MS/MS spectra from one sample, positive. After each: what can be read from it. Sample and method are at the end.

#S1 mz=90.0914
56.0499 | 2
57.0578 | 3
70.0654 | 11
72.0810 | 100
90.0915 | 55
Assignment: Likely Dimethylethanolamine, CN(C)CCO (C4H11NO, [M+H]+). Likely class: Organonitrogen compounds. Elutes at 1512 s. Collision energy 53.
Possible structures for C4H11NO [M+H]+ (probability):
  Dimethylethanolamine, CN(C)CCO, p=0.77
  none of these, p=0.23
Peak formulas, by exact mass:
  72.0810 C4H10N+ (H2O lost)
  90.0915 C4H12NO+ (precursor)

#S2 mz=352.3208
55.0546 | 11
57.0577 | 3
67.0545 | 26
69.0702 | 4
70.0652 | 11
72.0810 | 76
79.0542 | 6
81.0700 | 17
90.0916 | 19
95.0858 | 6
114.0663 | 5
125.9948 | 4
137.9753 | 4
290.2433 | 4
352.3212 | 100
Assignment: [M+H]+ of C22H41NO2; a weak lead is 2-(dimethylamino)ethyl (9Z,12Z)-octadeca-9,12-dienoate, CCCCCC=CCC=CCCCCCCCC(=O)OCCN(C)C or something close to it. Likely class: Fatty Acyls. Elutes at 1513 s. Collision energy 53.
Possible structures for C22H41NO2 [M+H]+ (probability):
  2-(dimethylamino)ethyl (9Z,12Z)-octadeca-9,12-dienoate, CCCCCC=CCC=CCCCCCCCC(=O)OCCN(C)C, p=0.56
  N-(1-hydroxybutan-2-yl)octadeca-9,12-dienamide, CCCCCC=CCC=CCCCCCCCC(=O)NC(CC)CO, p=0.05
  none of these, p=0.39
Peak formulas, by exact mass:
  55.0546 C4H7+
  67.0545 C5H7+
  69.0702 C5H9+
  70.0652 C4H8N+
  72.0810 C4H10N+
  79.0542 C6H7+
  81.0700 C6H9+
  90.0916 C4H12NO+
  95.0858 C7H11+
  352.3212 C22H42NO2+ (precursor)

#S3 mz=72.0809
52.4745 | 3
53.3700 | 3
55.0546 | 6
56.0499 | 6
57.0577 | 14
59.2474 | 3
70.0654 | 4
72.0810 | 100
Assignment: Ion formula C4H10N+; adduct and structure open. Elutes at 1513 s. Collision energy 53.
Peak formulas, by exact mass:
  55.0546 C4H7+ (NH3 lost)
  56.0499 C3H6N+ (CH4 lost)
  72.0810 C4H10N+ (precursor)

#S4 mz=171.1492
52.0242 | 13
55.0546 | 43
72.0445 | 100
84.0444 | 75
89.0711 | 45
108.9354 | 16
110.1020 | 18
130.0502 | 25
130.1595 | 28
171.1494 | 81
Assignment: [M+H]+ of C9H18N2O; best candidate, uncertain: 3-Cyclohexyl-1,1-dimethylurea, CN(C)C(=O)NC1CCCCC1. Elutes at 1513 s. Collision energy 53.
Possible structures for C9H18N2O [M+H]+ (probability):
  3-Cyclohexyl-1,1-dimethylurea, CN(C)C(=O)NC1CCCCC1, p=0.59
  N,N,4,4,6-pentamethyl-5,6-dihydro-1,3-oxazin-2-amine, CC1CC(C)(C)N=C(N(C)C)O1, p=0.10
  none of these, p=0.31
Peak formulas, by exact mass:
  55.0546 C4H7+
  72.0445 C3H6NO+ (C6H13N lost)
  84.0444 C4H6NO+ (C5H13N lost)
  89.0711 C3H9N2O+ (C6H10 lost)
  171.1494 C9H19N2O+ (precursor)

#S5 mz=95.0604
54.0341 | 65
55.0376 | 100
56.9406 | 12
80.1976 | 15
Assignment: Ion formula probably C5H7N2+. Possibly formed in the source. Some main peaks are unassigned, so the spectrum may be mixed. Elutes at 1513 s. Collision energy 53.

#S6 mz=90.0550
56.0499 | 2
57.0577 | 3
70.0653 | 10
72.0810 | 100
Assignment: Ion formula C3H8NO2+; adduct and structure open. Some main peaks are unassigned, so the spectrum may be mixed. The spectrum may be mixed. Elutes at 1516 s. Collision energy 53.

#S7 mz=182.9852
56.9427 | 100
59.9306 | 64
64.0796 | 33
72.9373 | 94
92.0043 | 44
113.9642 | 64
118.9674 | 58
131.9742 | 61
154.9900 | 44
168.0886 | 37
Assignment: Likely inorganic or metal-containing ion. Elutes at 1516 s. Collision energy 53.

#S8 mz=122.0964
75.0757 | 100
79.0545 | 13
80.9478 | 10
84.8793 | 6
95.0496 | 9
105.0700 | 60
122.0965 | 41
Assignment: Ion formula C8H12N+; adduct and structure open. The spectrum may be mixed. Elutes at 1516 s. Collision energy 53.

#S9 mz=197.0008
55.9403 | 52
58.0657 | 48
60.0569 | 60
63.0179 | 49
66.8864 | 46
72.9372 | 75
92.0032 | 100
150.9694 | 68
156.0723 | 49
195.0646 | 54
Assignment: Likely inorganic or metal-containing ion. A better scan would help confirm this. Elutes at 1517 s. Collision energy 53.

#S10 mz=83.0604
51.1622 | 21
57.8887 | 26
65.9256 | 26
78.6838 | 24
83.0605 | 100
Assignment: Ion formula probably C4H7N2+. A better scan would help confirm this. Elutes at 1519 s. Collision energy 53.

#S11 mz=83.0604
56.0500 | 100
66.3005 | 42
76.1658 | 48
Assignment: Ion formula C4H7N2+; adduct and structure open. A better scan would help confirm this. Elutes at 1519 s. Collision energy 53.
Possible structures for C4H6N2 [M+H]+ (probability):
  Fomepizole, Cc1cn[nH]c1, p=0.13
  none of these, p=0.87
Peak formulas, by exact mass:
  56.0500 C3H6N+ (HCN lost)

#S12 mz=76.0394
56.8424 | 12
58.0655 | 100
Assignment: Ion formula C2H6NO2+; adduct and structure open. A better scan would help confirm this. Some main peaks are unassigned, so the spectrum may be mixed. Elutes at 1519 s. Collision energy 53.

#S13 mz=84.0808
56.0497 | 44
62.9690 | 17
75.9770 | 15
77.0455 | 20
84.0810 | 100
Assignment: C5H10N+; most likely C5H9N as [M+H]+. No structure assigned. The spectrum may be mixed. Elutes at 1520 s. Collision energy 53.

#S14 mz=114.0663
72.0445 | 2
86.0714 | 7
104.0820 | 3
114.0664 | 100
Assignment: Likely Creatinine, CN1CC(=O)NC1=N (C4H7N3O, [M+H]+). Elutes at 1522 s. Collision energy 53.
Possible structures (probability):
  Creatinine, CN1CC(=O)NC1=N as [M+H]+, p=0.71
  Creatine, CN(CC(=O)O)C(=N)N as [M+H-H2O]+, p=0.05
  none of these, p=0.24
Peak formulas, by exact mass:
  72.0445 C3H6NO+ (CH2N2 lost)
  86.0714 C3H8N3+ (CO lost)
  114.0664 C4H8N3O+ (precursor)

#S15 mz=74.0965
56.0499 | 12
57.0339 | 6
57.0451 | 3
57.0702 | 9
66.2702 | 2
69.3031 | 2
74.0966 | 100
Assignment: Ion formula C4H12N+; adduct and structure open. Elutes at 1522 s. Collision energy 53.

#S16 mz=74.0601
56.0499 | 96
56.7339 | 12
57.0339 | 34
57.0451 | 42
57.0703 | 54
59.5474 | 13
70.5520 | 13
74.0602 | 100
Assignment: C3H8NO+; most likely C3H7NO as [M+H]+. No structure assigned. The spectrum may be mixed. Elutes at 1523 s. Collision energy 53.

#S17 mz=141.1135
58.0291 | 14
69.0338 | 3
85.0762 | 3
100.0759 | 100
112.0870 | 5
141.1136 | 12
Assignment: Ion formula probably C6H13N4+. Elutes at 1523 s. Collision energy 53.

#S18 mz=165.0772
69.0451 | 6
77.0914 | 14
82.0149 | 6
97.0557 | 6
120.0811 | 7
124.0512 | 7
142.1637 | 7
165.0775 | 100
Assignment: Ion formula C7H9N4O+; adduct and structure open. A better scan would help confirm this. Elutes at 1523 s. Collision energy 53.

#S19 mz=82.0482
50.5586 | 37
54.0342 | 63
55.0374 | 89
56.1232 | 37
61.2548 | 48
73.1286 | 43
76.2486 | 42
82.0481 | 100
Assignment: Ion formula C4H5N2+; adduct and structure open. What was isolated is the M+1 isotope of that ion. Elutes at 1525 s. Collision energy 53.

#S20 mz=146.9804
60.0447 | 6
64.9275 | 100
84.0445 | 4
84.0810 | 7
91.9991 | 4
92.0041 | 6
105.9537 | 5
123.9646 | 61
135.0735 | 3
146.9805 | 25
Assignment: Likely inorganic or metal-containing ion. Elutes at 1525 s. Collision energy 53.

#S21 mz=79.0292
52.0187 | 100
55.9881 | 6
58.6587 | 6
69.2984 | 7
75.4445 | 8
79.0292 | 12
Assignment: C4H3N2+; most likely C4H2N2 as [M+H]+. No structure assigned. A better scan would help confirm this. Elutes at 1526 s. Collision energy 53.
Peak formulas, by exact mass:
  52.0187 C3H2N+ (HCN lost)
  79.0292 C4H3N2+ (precursor)

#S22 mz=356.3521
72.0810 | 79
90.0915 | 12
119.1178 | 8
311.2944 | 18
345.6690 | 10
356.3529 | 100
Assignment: [M+H]+ of C22H45NO2; a weak lead is 2-(dimethylamino)ethyl octadecanoate, CCCCCCCCCCCCCCCCCC(=O)OCCN(C)C or something close to it. Elutes at 1526 s. Collision energy 53.
Possible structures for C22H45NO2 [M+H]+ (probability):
  2-(dimethylamino)ethyl octadecanoate, CCCCCCCCCCCCCCCCCC(=O)OCCN(C)C, p=0.55
  none of these, p=0.45
Peak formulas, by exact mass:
  72.0810 C4H10N+
  90.0915 C4H12NO+
  311.2944 C20H39O2+ (C2H7N lost)
  356.3529 C22H46NO2+ (precursor)

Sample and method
Mass spectrometer: Thermo Q Exactive Orbitrap
Preparation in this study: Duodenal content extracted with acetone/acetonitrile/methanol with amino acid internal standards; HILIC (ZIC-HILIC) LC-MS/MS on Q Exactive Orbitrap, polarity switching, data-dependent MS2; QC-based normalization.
Run type: pooled QC
Run details: treatment group: Quality Control; chromatography: HILIC; Merck SeQuant ZIC-HILIC (150 x 2.1 mm, 5 µm); sample source: Quality Control; material: Duodenum
Study: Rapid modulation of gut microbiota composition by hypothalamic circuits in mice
